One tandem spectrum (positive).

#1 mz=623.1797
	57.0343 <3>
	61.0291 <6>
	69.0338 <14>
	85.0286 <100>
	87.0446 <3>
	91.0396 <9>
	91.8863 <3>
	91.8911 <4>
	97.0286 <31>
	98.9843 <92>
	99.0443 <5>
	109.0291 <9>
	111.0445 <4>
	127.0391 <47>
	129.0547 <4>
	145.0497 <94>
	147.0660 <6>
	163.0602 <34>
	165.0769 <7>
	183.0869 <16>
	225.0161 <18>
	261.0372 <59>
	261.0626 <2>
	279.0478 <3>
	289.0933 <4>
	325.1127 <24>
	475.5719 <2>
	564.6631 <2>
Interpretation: Ranked ion formulas (unconfirmed): C23H36NaO18+, score 0.59. The first would be C23H36O18 as [M+Na]+. Under C23H36NaO18+: peaks explained: 325.1127 C12H21O10+, 261.0372 C11H10NaO6+, 183.0869 C6H15O6+, 165.0769 C6H13O5+, 163.0602 C6H11O5+, 147.0660 C6H11O4+, 145.0497 C6H9O4+, 129.0547 C6H9O3+, 127.0391 C6H7O3+, 109.0291 C6H5O2+, 99.0443 C5H7O2+, 97.0286 C5H5O2+, 91.0396 C3H7O3+, 85.0286 C4H5O2+, 69.0338 C4H5O+, 61.0291 C2H5O2+. tR 0.7 min.

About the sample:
MS platform: Q Exactive
Run details: extract: methanol-water 1:1; material: Burger; method: reverse phase C18, positive ESI, Q Exactive
Data set: Burger ingredients common human diet
Keywords: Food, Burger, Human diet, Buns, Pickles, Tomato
